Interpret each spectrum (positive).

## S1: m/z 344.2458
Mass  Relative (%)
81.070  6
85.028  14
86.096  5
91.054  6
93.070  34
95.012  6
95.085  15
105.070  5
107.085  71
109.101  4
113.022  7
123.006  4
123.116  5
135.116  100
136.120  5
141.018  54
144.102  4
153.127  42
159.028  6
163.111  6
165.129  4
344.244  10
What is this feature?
Tentative composition C18H34NO5+. This scan alone may not settle the call. Estimated probability 0.74. RT = 239 s.
Assigned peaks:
- 81.070 = C6H9+
- 85.028 = C4H5O2+
- 86.096 = C5H12N+
- 91.054 = C7H7+
- 93.070 = C7H9+
- 95.012 = C5H3O2+
- 95.085 = C7H11+
- 105.070 = C8H9+
- 107.085 = C8H11+
- 109.101 = C8H13+
- 113.022 = C5H5O3+
- 123.116 = C9H15+
- 135.116 = C10H15+
- 141.018 = C6H5O4+
- 153.127 = C10H17O+
- 159.028 = C6H7O5+
- 163.111 = C11H15O+
- 344.244 = precursor

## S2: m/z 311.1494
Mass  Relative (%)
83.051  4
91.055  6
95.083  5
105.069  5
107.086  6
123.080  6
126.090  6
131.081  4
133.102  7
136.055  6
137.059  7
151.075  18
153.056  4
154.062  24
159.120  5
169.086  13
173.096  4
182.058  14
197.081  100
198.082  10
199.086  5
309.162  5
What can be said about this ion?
C16H23O6+; most likely C16H22O6 as [M+H]+. No structure assigned. Estimated probability 0.72. RT = 243 s.
Assigned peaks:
- 91.055 = C7H7+
- 105.069 = C8H9+
- 107.086 = C8H11+
- 123.080 = C8H11O+
- 133.102 = C10H13+
- 137.059 = C8H9O2+
- 151.075 = C9H11O2+
- 154.062 = C8H10O3+•
- 169.086 = C9H13O3+
- 173.096 = C12H13O+
- 197.081 = C10H13O4+
Chance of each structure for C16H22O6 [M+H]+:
- COC1=C(OC)C(=O)C(CCC(C)CCC(=O)O)=C(C)C1=O (0.22)
- COc1c(O)c(C)c2c(c1OC)OC(C)(CCC(=O)O)CC2 (0.14)
- not listed (0.64)

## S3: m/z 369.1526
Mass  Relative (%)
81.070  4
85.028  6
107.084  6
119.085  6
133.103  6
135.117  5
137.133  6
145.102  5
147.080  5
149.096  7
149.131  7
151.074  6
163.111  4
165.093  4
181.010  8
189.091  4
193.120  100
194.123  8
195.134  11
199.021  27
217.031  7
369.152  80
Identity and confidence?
Tentative composition C16H26NaO8+. Estimated probability 0.83. RT = 241 s.
Assigned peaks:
- 85.028 = C4H5O2+
- 107.084 = C8H11+
- 119.085 = C9H11+
- 135.117 = C10H15+
- 145.102 = C11H13+
- 147.080 = C10H11O+
- 149.096 = C10H13O+
- 149.131 = C11H17+
- 151.074 = C9H11O2+
- 163.111 = C11H15O+
- 181.010 = C6H6NaO5+
- 189.091 = C12H13O2+
- 193.120 = C10H18NaO2+
- 195.134 = C10H20NaO2+
- 199.021 = C6H8NaO6+
- 217.031 = C6H10NaO7+
- 369.152 = precursor

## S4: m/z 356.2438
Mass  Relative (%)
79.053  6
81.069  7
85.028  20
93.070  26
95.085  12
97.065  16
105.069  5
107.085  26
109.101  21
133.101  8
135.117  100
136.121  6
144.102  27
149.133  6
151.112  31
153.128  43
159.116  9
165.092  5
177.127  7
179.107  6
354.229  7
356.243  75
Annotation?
C19H34NO5+; most likely C19H33NO5 as [M+H]+. No structure assigned. Estimated probability 0.76. RT = 277 s.
Assigned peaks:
- 79.053 = C6H7+
- 81.069 = C6H9+
- 85.028 = C4H5O2+
- 93.070 = C7H9+
- 95.085 = C7H11+
- 97.065 = C6H9O+
- 105.069 = C8H9+
- 107.085 = C8H11+
- 109.101 = C8H13+
- 133.101 = C10H13+
- 135.117 = C10H15+
- 144.102 = C7H14NO2+
- 149.133 = C11H17+
- 151.112 = C10H15O+
- 153.128 = C10H17O+
- 159.116 = C12H15+
- 177.127 = C12H17O+
- 179.107 = C11H15O2+
- 356.243 = precursor

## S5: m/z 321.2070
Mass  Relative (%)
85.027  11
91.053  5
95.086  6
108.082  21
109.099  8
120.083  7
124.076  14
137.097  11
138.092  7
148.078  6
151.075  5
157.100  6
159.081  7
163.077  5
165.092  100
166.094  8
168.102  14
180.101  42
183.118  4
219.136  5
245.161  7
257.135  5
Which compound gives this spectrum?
Tentative composition C19H29O4+. RT = 250 s

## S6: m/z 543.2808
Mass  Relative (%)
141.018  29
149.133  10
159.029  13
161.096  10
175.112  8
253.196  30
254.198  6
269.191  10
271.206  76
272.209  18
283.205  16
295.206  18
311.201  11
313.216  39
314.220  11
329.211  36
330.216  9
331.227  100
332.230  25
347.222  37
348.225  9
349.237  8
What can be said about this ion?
C27H43O11+; most likely C27H42O11 as [M+H]+. No structure assigned. Estimated probability 0.74. RT = 261 s.
Assigned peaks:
- 141.018 = C6H5O4+
- 149.133 = C11H17+
- 159.029 = C6H7O5+
- 161.096 = C11H13O+
- 175.112 = C12H15O+
- 253.196 = C19H25+
- 269.191 = C19H25O+
- 271.206 = C19H27O+
- 283.205 = C20H27O+
- 295.206 = C21H27O+
- 313.216 = C21H29O2+
- 329.211 = C21H29O3+
- 331.227 = C21H31O3+
- 347.222 = C21H31O4+
- 349.237 = C21H33O4+
Chance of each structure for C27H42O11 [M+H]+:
- Cortolone-3-glucuronide, CC12CC(OC3OC(C(=O)O)C(O)C(O)C3O)CCC1CCC1C2C(=O)CC2(C)C1CCC2(O)C(O)CO (0.27)
- CC12CCC(O)CC1CCC1C2C(O)CC2(C)C1CCC2(O)C(=O)COC1OC(C(=O)O)C(O)C(O)C1O (0.10)
- CC12CCC(OC3OC(C(=O)O)C(O)C(O)C3O)CC1CCC1C2C(=O)CC2(C)C1CCC2(O)C(O)CO (0.09)
- CC12CCC(O)CC1CCC1C2C(=O)CC2(C)C1CCC2(OC(=O)C(O)C(O)C(O)C(O)CO)C(=O)CO (0.05)
- not listed (0.49)

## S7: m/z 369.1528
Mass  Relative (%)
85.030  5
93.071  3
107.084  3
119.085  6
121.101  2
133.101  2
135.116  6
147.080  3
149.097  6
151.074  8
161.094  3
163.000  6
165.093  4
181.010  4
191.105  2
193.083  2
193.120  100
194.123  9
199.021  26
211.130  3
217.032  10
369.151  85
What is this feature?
C16H26NaO8+; most likely C16H26O8 as [M+Na]+. No structure assigned. Estimated probability 0.90. RT = 240 s.
Assigned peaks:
- 119.085 = C9H11+
- 135.116 = C10H15+
- 149.097 = C10H13O+
- 151.074 = C9H11O2+
- 163.000 = C6H4NaO4+
- 181.010 = C6H6NaO5+
- 193.120 = C10H18NaO2+
- 199.021 = C6H8NaO6+
- 369.151 = precursor

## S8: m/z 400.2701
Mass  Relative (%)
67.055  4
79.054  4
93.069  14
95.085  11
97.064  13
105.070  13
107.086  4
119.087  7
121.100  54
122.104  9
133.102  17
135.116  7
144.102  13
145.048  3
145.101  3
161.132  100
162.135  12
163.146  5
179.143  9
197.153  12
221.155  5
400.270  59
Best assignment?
A weak lead: CAR 14:2;O2, C21H37NO6, [M+H]+. Estimated probability 0.58. RT = 261 s.
Assigned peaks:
- 67.055 = C5H7+
- 79.054 = C6H7+
- 93.069 = C7H9+
- 95.085 = C7H11+
- 97.064 = C6H9O+
- 105.070 = C8H9+
- 121.100 = C9H13+
- 133.102 = C10H13+
- 135.116 = C10H15+
- 144.102 = C7H14NO2+
- 161.132 = C12H17+
- 179.143 = C12H19O+
- 197.153 = C12H21O2+
- 221.155 = C14H21O2+
- 400.270 = precursor

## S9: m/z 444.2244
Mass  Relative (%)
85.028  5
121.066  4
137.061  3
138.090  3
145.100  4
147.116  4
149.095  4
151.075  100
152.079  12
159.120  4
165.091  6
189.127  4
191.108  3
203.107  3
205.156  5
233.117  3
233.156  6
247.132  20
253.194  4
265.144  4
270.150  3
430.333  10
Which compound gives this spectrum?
C21H34NO9+; most likely C21H30O9 as [M+NH4]+. No structure assigned. This scan alone may not settle the call. Estimated probability 0.91. RT = 250 s.
Assigned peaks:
- 85.028 = C4H5O2+
- 151.075 = C9H11O2+
- 165.091 = C10H13O2+
- 189.127 = C13H17O+
- 247.132 = C15H19O3+
- 253.194 = C19H25+
Chance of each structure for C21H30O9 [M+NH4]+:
- gamma-CEHC Glc, Cc1c(OC2OC(CO)C(O)C(O)C2O)cc2c(c1C)OC(C)(CCC(=O)O)CC2 (0.33)
- not listed (0.67)

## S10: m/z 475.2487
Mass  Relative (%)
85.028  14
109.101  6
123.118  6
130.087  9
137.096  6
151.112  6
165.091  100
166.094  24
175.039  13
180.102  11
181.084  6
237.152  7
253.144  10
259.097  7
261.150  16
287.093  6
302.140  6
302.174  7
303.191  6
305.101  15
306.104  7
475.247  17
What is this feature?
C22H39N2O7S+; most likely C22H38N2O7S as [M+H]+. No structure assigned. This scan alone may not settle the call. Estimated probability 0.76. RT = 271 s.
Assigned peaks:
- 85.028 = C4H5O2+
- 109.101 = C8H13+
- 137.096 = C9H13O+
- 151.112 = C10H15O+
- 165.091 = C10H13O2+
- 175.039 = C10H7O3+
- 180.102 = C10H14NO2+
- 181.084 = C10H13O3+
- 237.152 = C11H25O3S+
- 287.093 = C13H19O5S+
- 302.140 = C14H24NO4S+
- 303.191 = C14H27N2O5+
- 475.247 = precursor
Chance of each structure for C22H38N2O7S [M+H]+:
- CCCCCC=CC(CC(=O)OC(CC(=O)[O-])C[N+](C)(C)C)SCC(NC(C)=O)C(=O)O (in silico) (0.12)
- not listed (0.88)

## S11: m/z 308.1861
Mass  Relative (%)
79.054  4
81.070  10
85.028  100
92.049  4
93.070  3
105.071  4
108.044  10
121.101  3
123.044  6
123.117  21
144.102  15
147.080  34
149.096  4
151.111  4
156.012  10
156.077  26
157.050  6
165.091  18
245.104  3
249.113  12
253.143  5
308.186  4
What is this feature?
A weak lead: CAR 10:4, C17H25NO4, [M+H]+. Estimated probability 0.57. RT = 265 s.
Assigned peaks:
- 81.070 = C6H9+
- 85.028 = C4H5O2+
- 92.049 = C6H6N+
- 105.071 = C8H9+
- 108.044 = C6H6NO+
- 123.044 = C7H7O2+
- 123.117 = C9H15+
- 144.102 = C7H14NO2+
- 147.080 = C10H11O+
- 157.050 = C7H9O4+
- 165.091 = C10H13O2+
- 249.113 = C14H17O4+ (C3H9N lost)
- 253.143 = C14H21O4+ (C3H5N lost)
- 308.186 = precursor

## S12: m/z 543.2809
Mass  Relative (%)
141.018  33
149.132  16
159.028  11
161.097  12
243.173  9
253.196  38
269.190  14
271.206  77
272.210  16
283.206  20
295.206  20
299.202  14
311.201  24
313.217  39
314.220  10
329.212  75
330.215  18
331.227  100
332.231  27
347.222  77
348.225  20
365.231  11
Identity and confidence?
C27H43O11+; most likely C27H42O11 as [M+H]+. No structure assigned. Estimated probability 0.75. RT = 266 s.
Assigned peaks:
- 141.018 = C6H5O4+
- 149.132 = C11H17+
- 159.028 = C6H7O5+
- 161.097 = C11H13O+
- 243.173 = C17H23O+
- 253.196 = C19H25+
- 269.190 = C19H25O+
- 271.206 = C19H27O+
- 283.206 = C20H27O+
- 295.206 = C21H27O+
- 299.202 = C20H27O2+
- 313.217 = C21H29O2+
- 329.212 = C21H29O3+
- 331.227 = C21H31O3+
- 347.222 = C21H31O4+
- 365.231 = C21H33O5+
Chance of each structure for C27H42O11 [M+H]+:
- Cortolone-3-glucuronide, CC12CC(OC3OC(C(=O)O)C(O)C(O)C3O)CCC1CCC1C2C(=O)CC2(C)C1CCC2(O)C(O)CO (0.27)
- CC12CCC(O)CC1CCC1C2C(O)CC2(C)C1CCC2(O)C(=O)COC1OC(C(=O)O)C(O)C(O)C1O (0.10)
- CC12CCC(OC3OC(C(=O)O)C(O)C(O)C3O)CC1CCC1C2C(=O)CC2(C)C1CCC2(O)C(O)CO (0.09)
- CC12CCC(O)CC1CCC1C2C(=O)CC2(C)C1CCC2(OC(=O)C(O)C(O)C(O)C(O)CO)C(=O)CO (0.05)
- not listed (0.49)

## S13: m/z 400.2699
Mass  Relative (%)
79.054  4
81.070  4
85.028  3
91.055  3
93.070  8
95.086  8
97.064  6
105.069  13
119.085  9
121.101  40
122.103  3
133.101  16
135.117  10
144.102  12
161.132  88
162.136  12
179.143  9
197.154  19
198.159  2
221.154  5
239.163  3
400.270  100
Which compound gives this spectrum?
A weak lead: CAR 14:2;O2, C21H37NO6, [M+H]+. Estimated probability 0.59. RT = 265 s.
Assigned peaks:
- 79.054 = C6H7+
- 81.070 = C6H9+
- 93.070 = C7H9+
- 95.086 = C7H11+
- 97.064 = C6H9O+
- 105.069 = C8H9+
- 119.085 = C9H11+
- 121.101 = C9H13+
- 133.101 = C10H13+
- 135.117 = C10H15+
- 144.102 = C7H14NO2+
- 161.132 = C12H17+
- 179.143 = C12H19O+
- 197.154 = C12H21O2+
- 221.154 = C14H21O2+
- 400.270 = precursor

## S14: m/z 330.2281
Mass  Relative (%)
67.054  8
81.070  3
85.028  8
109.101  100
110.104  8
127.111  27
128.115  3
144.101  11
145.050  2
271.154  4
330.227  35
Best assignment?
C17H32NO5+; most likely C17H31NO5 as [M+H]+. No structure assigned. Estimated probability 0.89. RT = 257 s.
Assigned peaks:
- 67.054 = C5H7+
- 85.028 = C4H5O2+
- 109.101 = C8H13+
- 127.111 = C8H15O+
- 144.101 = C7H14NO2+
- 271.154 = C14H23O5+ (C3H9N lost)
- 330.227 = precursor

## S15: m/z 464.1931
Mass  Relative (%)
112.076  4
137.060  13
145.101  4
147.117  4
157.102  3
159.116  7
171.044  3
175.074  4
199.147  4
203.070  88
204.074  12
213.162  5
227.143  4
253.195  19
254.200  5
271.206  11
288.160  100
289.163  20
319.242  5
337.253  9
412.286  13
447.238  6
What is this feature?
C23H30NO9+; most likely C23H29NO9 as [M+H]+. No structure assigned. Class: Organooxygen compounds. Estimated probability 0.90. RT = 272 s.
Assigned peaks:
- 112.076 = C6H10NO+
- 137.060 = C8H9O2+
- 159.116 = C12H15+
- 175.074 = C11H11O2+
- 203.070 = C12H11O3+
- 213.162 = C16H21+
- 227.143 = C16H19O+
- 253.195 = C19H25+
- 271.206 = C19H27O+
- 288.160 = C17H22NO3+
Chance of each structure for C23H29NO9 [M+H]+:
- COc1cc(C=CC=CC(=O)N2CCCCC2)ccc1OC1OC(C(=O)O)C(O)C(O)C1O (in silico) (0.20)
- not listed (0.80)

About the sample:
Source: Homo sapiens
Instrument: maXis
Study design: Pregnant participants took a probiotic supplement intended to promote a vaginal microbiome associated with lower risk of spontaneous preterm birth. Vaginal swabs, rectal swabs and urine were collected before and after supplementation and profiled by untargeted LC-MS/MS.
Material: urine
Method: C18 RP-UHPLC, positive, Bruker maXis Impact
Treatment: after probiotic supplement
Clinical group: pregnant
Study: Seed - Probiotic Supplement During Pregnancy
